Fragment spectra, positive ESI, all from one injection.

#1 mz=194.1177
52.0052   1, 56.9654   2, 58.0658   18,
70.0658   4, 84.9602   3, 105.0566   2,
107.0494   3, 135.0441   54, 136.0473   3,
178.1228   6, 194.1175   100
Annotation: Mass differences fit C3H9N to 135.0441. Peaks explained: 135.0441 C8H7O2+, 58.0658 C3H8N+. [M]+ of C11H16NO2; best candidate, uncertain: (4-carboxyphenyl)methyl-trimethylazanium, C[N+](C)(C)Cc1ccc(C(=O)O)cc1. Estimated probability 0.56. Eluted at 70 s.
Possible structures for C11H16NO2 [M]+ (probability): (4-carboxyphenyl)methyl-trimethylazanium, C[N+](C)(C)Cc1ccc(C(=O)O)cc1 (0.56) | (3-carboxyphenyl)methyl-trimethylazanium, C[N+](C)(C)Cc1cccc(C(=O)O)c1 (0.06) | none of these (0.38)

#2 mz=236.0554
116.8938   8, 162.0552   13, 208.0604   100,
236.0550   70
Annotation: Mass differences fit CO to 208.0604, C2H2O3 to 162.0552. Fragment formulas: 208.0604 C10H10NO4+, 162.0552 C9H8NO2+. C11H10NO5+; most likely C11H9NO5 as [M+H]+. No structure assigned. Estimated probability 0.73. Eluted at 68 s.
Possible structures for C11H9NO5 [M+H]+ (probability): O=C(O)c1cc(=O)c2c(CO)ccc(O)c2[nH]1 (0.12) | 2-(6-methoxy-2,3-dioxoindol-1-yl)acetic acid, COc1ccc2c(c1)N(CC(=O)O)C(=O)C2=O (0.06) | O=C1CCn2c1cc1c(c2=O)COC(=O)C1O (0.05) | none of these (0.77)

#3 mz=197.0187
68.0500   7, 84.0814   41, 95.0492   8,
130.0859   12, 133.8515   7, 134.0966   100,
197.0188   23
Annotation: Not annotated. Eluted at 83 s.

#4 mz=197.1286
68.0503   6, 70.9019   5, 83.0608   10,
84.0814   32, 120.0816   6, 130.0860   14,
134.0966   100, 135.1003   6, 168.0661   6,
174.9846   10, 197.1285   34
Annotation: Main product ions: 134.0966 C9H12N+, 84.0814 C5H10N+. Likely alpha-Amino-1H-pyrrole-1-hexanoic acid, NC(CCCCn1cccc1)C(=O)O (C10H16N2O2, [M+H]+). Likely class: Carboxylic acids and derivatives. Estimated probability 0.71. Eluted at 77 s.
Possible structures for C10H16N2O2 [M+H]+ (probability): alpha-Amino-1H-pyrrole-1-hexanoic acid, NC(CCCCn1cccc1)C(=O)O (0.71) | none of these (0.29)

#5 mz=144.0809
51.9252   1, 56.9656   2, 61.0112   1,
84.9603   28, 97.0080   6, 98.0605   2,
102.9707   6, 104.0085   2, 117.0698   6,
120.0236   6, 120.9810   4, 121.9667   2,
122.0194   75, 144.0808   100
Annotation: Best ion formula, uncertain: C10H10N+. The call may need more than this one scan. Some main peaks are unassigned, so the spectrum may be mixed. Eluted at 68 s.

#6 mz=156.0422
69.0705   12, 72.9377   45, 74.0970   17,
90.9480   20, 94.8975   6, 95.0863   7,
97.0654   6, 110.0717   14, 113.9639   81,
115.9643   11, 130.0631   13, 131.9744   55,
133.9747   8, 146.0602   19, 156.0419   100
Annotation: Not annotated. Eluted at 77 s.

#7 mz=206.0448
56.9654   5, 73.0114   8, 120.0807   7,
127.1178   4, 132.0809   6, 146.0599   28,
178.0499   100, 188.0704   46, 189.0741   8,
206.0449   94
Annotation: Mass differences fit CO to 178.0499. Likely xanthurenic acid, O=C(O)c1cc(O)c2cccc(O)c2n1 (C10H7NO4, [M+H]+). Estimated probability 0.73. Eluted at 63 s.
Possible structures for C10H7NO4 [M+H]+ (probability): xanthurenic acid, O=C(O)c1cc(O)c2cccc(O)c2n1 (0.73) | none of these (0.27)

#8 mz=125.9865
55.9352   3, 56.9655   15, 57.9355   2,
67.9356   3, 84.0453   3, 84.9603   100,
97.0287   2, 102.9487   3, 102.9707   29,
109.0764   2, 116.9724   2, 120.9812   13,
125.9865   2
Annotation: Likely calcium adduct ion: CaC3H4NO2+. Estimated probability 0.65. Eluted at 73 s.

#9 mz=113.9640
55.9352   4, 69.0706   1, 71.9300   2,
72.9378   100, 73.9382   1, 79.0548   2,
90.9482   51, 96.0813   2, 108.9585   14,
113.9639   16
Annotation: Likely iron adduct ion: FeC2H4NO+. Estimated probability 0.97. Eluted at 57 s.

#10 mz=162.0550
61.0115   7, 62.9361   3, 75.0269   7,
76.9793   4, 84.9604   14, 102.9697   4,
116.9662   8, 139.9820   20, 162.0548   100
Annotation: Best ion formula, uncertain: C9H8NO2+. A better scan would help confirm this. Eluted at 71 s.

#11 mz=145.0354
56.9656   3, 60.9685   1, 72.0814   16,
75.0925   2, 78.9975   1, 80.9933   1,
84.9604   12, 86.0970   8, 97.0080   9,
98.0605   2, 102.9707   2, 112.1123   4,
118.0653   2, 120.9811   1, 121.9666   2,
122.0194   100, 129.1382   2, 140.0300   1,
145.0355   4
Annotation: Unknown. Eluted at 47 s.

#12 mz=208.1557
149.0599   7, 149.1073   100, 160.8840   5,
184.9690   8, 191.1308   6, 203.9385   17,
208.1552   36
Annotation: C10H18N5+; most likely C10H17N5 as [M+H]+. No structure assigned. A better scan would help confirm this. Estimated probability 0.82. Eluted at 58 s.

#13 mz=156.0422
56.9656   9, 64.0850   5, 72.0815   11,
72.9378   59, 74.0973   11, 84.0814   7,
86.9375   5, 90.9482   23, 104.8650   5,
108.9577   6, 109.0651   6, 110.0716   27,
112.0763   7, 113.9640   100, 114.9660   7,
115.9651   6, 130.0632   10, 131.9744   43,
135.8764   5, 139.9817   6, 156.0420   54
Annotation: Fragments with one fitting formula: 72.0815 C4H10N+. Eluted at 46 s.

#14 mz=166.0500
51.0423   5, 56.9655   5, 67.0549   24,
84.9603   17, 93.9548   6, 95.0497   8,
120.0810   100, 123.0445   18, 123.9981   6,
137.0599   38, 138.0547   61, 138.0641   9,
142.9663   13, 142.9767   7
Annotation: Mass differences fit CO to 138.0547, HNCO to 123.0445. Ion formula C8H8NO3+; adduct and structure open. A better scan would help confirm this. Some main peaks are unassigned, so the spectrum may be mixed. Eluted at 72 s.

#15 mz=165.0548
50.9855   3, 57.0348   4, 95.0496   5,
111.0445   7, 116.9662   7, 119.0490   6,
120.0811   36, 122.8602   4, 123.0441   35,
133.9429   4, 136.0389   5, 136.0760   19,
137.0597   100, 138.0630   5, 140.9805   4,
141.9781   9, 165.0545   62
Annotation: Mass differences fit CO to 137.0597, C2H2O to 123.0441. Fragments with one fitting formula: 123.0441 C7H7O2+, 111.0445 C6H7O2+. Eluted at 64 s.

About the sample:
Organism: Rattus norvegicus
Instrument: Q Exactive
Material: feces
Time: time point 3
Latitude and longitude as deposited: 42.06 N, 87.67 W
Method: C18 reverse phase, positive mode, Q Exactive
Strain: Sprague Dawley
Sleep: sleep deprivation
Treatment: prebiotic diet (GOS and polydextrose)
Extract: methanol-water methanol-water (1:1)
Study: ONR Primary - Stool and Plasma
Tags: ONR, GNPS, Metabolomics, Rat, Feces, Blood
